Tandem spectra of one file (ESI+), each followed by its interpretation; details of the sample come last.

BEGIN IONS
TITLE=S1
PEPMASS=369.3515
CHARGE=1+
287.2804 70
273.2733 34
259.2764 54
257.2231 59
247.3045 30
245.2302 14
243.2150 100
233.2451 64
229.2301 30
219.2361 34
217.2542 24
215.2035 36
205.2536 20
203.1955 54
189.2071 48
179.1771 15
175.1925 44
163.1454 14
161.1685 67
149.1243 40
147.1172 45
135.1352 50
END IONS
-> Tentative composition C27H45+. This scan alone may not settle the call. Some main peaks are unassigned, so the spectrum may be mixed. RT = 29.4 min

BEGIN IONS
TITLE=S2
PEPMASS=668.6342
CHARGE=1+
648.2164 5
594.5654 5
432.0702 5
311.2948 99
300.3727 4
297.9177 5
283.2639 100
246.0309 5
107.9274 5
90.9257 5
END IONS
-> A weak lead: CE 18:1, C45H78O2, [M+NH4]+. Estimated probability 0.53. RT = 29.4 min.
Assigned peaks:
- m/z 311.2948 C20H39O2+
- m/z 283.2639 C18H35O2+

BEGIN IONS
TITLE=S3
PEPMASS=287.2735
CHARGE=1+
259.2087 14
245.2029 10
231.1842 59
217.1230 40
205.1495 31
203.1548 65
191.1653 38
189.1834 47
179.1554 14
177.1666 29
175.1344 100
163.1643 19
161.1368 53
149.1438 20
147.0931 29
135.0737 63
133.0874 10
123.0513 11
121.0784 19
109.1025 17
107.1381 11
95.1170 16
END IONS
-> The ion is C21H35+. This scan alone may not settle the call. Some main peaks are unassigned, so the spectrum may be mixed. RT = 29.4 min

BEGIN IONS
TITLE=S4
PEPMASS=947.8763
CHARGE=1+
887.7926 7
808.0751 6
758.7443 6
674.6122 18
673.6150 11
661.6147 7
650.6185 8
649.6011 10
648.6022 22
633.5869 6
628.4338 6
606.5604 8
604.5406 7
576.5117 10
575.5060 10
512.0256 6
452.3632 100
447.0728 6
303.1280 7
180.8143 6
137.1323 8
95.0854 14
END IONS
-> Tentative composition C59H115N2O6+. This scan alone may not settle the call. Estimated probability 0.74. RT = 29.5 min.
Assigned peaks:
- m/z 674.6122 C43H80NO4+
- m/z 673.6150 C44H81O4+
- m/z 661.6147 C43H81O4+
- m/z 575.5060 C37H67O4+
- m/z 452.3632 C26H48N2O4+•
- m/z 137.1323 C10H17+
- m/z 95.0854 C7H11+

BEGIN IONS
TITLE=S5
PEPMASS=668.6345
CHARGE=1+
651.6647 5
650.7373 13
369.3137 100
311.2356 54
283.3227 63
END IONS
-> The ion is C45H82NO2+. This scan alone may not settle the call. RT = 29.3 min

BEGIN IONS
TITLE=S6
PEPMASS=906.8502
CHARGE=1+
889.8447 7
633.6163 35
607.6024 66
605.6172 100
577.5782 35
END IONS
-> Tentative composition C57H112NO6+. Estimated probability 0.64. RT = 29.6 min.
Assigned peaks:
- m/z 633.6163 C42H81O3+
- m/z 607.6024 C40H79O3+

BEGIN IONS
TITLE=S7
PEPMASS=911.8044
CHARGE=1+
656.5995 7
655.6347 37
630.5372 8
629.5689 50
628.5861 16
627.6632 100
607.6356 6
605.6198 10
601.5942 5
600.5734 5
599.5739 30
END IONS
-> The ion is C57H108NaO6+. This scan alone may not settle the call. RT = 29.5 min

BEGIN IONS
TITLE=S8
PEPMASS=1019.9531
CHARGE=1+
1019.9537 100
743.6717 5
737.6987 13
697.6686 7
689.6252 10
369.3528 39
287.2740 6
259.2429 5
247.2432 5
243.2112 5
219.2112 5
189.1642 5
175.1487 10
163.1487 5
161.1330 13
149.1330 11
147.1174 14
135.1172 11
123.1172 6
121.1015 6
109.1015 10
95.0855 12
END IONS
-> Likely formula C72H122O2 ([M+H]+, ion C72H123O2+). This scan alone may not settle the call. Estimated probability 0.71. RT = 29.3 min.
Structure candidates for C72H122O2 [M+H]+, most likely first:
- 0.25 CC(C)CCCC(C)C1CCC2C3CC=C4CC(CCCCCCCCC=CCCCCCCCC(=O)OC5CCC6(C)C(=CCC7C6CCC6(C)C(C(C)CCCC(C)C)CCC76)C5)CCC4(C)C3CCC12C
- 0.75 not listed
Assigned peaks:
- m/z 1019.9537 C72H123O2+ precursor
- m/z 743.6717 C52H87O2+
- m/z 737.6987 C54H89+
- m/z 697.6686 C51H85+
- m/z 689.6252 C48H81O2+
- m/z 369.3528 C27H45+
- m/z 287.2740 C21H35+
- m/z 259.2429 C19H31+
- m/z 247.2432 C18H31+
- m/z 243.2112 C18H27+
- m/z 219.2112 C16H27+
- m/z 189.1642 C14H21+
- m/z 175.1487 C13H19+
- m/z 163.1487 C12H19+
- m/z 161.1330 C12H17+
- m/z 149.1330 C11H17+
- m/z 147.1174 C11H15+
- m/z 135.1172 C10H15+
- m/z 123.1172 C9H15+
- m/z 121.1015 C9H13+
- m/z 109.1015 C8H13+
- m/z 95.0855 C7H11+

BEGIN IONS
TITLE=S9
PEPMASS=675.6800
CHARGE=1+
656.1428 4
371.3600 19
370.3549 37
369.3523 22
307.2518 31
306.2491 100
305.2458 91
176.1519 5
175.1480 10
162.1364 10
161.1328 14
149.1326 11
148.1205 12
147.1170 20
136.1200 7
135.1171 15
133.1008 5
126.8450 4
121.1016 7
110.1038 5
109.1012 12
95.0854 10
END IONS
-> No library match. No confident formula. Low-mass fragments fit 161.1328 C12H17+, 149.1326 C11H17+, 147.1170 C11H15+, 135.1171 C10H15+, 121.1016 C9H13+, 109.1012 C8H13+, 95.0854 C7H11+. RT = 29.3 min

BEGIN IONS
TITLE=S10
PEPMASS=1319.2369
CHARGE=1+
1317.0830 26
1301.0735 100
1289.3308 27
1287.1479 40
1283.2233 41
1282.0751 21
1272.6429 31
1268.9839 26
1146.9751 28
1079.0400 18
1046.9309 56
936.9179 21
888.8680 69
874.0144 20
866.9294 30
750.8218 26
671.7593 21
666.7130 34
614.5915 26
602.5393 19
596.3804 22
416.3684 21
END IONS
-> Tentative composition C90H160NO4+. Another ion of the same compound would help confirm this. RT = 29.3 min

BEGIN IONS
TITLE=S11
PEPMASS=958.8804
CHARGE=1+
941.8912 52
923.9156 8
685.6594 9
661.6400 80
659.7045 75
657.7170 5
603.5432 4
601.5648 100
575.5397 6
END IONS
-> Tentative composition C61H116NO6+. This scan alone may not settle the call. Estimated probability 0.78. RT = 29.5 min.
Assigned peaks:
- m/z 575.5397 C38H71O3+

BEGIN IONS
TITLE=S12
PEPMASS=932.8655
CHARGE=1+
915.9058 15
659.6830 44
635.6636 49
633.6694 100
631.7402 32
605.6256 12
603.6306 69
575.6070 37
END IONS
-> Tentative composition C59H114NO6+. This scan alone may not settle the call. RT = 29.5 min

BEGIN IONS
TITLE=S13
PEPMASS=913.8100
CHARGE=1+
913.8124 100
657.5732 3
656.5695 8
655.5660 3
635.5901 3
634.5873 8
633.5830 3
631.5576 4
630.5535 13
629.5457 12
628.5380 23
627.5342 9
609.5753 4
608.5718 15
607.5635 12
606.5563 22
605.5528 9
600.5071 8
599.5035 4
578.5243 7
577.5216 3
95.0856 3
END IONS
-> Tentative composition C57H108NaO6+. Likely class: Glycerolipids. What was isolated is the M+2 isotope of that ion. Estimated probability 0.86. RT = 29.5 min

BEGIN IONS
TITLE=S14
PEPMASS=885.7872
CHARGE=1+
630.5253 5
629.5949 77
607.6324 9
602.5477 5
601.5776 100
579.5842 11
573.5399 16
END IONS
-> Tentative composition C55H106NaO6+. RT = 29.5 min.
Assigned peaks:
- m/z 601.5776 C37H77O5+

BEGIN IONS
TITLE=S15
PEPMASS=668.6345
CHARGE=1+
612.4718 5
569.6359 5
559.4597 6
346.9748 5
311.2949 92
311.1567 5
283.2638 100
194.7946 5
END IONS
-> Tentative composition C45H82NO2+. Estimated probability 0.86. RT = 29.3 min.
Assigned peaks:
- m/z 311.2949 C20H39O2+
- m/z 283.2638 C18H35O2+

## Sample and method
Sample origin: Homo sapiens
Instrument: LTQ Velos ETD
Preparation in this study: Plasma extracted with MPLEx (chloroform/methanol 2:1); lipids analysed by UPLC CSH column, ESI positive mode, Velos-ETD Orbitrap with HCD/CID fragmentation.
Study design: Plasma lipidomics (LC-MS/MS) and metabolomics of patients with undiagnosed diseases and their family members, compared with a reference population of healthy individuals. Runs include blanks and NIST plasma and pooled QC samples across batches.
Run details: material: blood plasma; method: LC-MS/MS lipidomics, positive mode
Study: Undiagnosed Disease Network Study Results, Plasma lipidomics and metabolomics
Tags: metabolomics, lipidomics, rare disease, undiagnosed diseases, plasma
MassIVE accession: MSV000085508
